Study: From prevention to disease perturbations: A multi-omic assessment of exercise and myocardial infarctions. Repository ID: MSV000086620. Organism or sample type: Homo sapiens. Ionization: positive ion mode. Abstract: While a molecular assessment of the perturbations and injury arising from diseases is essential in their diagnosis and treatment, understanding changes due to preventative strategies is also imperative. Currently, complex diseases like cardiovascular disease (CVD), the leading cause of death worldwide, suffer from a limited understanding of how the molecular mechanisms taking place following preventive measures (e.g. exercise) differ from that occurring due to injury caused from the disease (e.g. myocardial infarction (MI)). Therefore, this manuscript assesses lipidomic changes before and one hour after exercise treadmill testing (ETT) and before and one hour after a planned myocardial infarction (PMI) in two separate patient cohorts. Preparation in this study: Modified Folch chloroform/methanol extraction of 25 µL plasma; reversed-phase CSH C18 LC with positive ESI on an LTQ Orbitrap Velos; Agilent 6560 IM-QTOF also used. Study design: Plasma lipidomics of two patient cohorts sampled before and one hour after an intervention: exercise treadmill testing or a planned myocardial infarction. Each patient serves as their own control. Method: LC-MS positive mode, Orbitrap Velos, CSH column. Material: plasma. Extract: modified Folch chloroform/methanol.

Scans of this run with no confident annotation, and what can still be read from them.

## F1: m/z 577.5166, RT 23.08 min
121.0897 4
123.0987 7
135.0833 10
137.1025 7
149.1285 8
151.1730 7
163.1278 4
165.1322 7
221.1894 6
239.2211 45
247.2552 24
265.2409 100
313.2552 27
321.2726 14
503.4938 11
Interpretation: Ion formula probably C37H69O4+. Much of the strong signal is not assigned to this ion.

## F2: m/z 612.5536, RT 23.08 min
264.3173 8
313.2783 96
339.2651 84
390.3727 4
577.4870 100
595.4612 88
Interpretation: Ion formula probably C37H74NO5+. Much of the strong signal is not assigned to this ion.

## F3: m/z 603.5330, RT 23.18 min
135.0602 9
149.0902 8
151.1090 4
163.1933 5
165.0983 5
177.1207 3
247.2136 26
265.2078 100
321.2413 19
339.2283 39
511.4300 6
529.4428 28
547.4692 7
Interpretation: Composition C39H71O4+; not identified further. This scan alone may not settle the call. Much of the strong signal is not assigned to this ion.

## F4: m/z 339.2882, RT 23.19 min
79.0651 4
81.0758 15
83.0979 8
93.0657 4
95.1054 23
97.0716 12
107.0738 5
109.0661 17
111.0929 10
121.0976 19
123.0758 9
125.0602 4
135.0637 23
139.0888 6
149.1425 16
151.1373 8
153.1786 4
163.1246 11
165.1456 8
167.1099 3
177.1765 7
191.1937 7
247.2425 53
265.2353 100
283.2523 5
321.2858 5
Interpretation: Ion formula probably C21H39O3+. Much of the strong signal is not assigned to this ion.

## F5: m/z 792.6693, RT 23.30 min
264.2687 55 C18H34N+
600.5925 5 C37H78NO4+
612.5548 100 C37H74NO5+
614.5645 16 C41H74O3+•
630.5944 29
667.6064 4
Interpretation: Ion formula probably C48H90NO7+. (p = 0.81)

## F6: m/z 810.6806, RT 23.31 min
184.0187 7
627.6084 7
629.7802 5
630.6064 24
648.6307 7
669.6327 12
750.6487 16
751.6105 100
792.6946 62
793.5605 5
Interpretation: Ion formula probably C48H92NO8+. This scan alone may not settle the call.

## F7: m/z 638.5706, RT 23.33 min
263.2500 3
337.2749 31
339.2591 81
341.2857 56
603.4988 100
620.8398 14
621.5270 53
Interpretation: Reads as inorganic or metal-containing ion. (p = 0.80)

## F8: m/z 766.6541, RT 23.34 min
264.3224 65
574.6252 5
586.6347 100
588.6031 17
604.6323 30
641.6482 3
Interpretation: Composition C46H88NO7+; not identified further. This scan alone may not settle the call.

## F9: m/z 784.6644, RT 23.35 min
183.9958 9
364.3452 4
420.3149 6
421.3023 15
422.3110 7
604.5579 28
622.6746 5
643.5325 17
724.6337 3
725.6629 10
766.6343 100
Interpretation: Ion formula probably C46H90NO8+. This scan alone may not settle the call.

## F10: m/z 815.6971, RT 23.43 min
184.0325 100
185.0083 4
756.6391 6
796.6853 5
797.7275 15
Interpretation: Ion formula probably C47H96N2O6P+.

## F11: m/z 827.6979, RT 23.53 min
184.0288 100 C8H9O3P+•
766.8038 7
767.6769 26 C46H92N2O4P+ loss of C2H4O2
768.6796 7
809.7325 28
Interpretation: Tentatively the lipid SM 43:2;O2 (C48H95N2O6P, [M+H]+). This scan alone may not settle the call. (p = 0.68)

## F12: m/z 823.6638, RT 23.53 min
146.9818 15 C2H5NaO4P+
640.6006 100
641.6038 35
764.5932 44 C43H84NNaO6P+ loss of C3H9N
765.5961 17
823.6674 4 C46H93N2NaO6P+ (precursor)
Interpretation: C46H93N2NaO6P+; most likely C46H93N2O6P as [M+Na]+. No structure assigned. Likely class: Sphingolipids. (p = 0.90)

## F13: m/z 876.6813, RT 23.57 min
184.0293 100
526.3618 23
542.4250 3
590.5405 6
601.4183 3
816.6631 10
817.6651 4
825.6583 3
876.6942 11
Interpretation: Ion formula probably C52H95NO7P+. This scan alone may not settle the call.

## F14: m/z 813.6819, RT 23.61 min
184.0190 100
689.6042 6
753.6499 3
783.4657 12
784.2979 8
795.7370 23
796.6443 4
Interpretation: Ion formula probably C47H94N2O6P+. This scan alone may not settle the call.

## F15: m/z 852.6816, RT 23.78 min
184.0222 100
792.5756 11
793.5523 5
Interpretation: Ion formula probably C50H95NO7P+. This scan alone may not settle the call. Much of the strong signal is not assigned to this ion.

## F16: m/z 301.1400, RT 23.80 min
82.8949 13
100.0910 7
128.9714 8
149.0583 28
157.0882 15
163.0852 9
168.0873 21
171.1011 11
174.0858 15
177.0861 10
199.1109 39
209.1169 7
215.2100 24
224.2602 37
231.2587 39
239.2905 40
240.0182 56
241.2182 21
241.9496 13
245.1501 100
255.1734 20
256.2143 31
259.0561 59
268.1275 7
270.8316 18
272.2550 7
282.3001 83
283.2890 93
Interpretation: Ion formula probably C16H22NaO4+. This scan alone may not settle the call.

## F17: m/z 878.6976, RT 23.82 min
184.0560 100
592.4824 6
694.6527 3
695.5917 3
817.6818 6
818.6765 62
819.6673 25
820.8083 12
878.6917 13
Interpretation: Ion formula probably C52H97NO7P+. This scan alone may not settle the call.

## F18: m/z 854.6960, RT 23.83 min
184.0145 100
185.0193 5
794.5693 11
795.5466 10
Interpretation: Ion formula probably C50H97NO7P+. (p = 0.56)

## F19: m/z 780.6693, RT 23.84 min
250.2501 6
264.2475 58
588.6699 5
600.5817 100 C41H76O2+•
602.5863 17
618.5942 30
655.6112 6
656.6301 3
737.5303 5
Interpretation: C47H90NO7+; most likely C47H91NO8 as [M+H-H2O]+. No structure assigned. This scan alone may not settle the call. (p = 0.92)
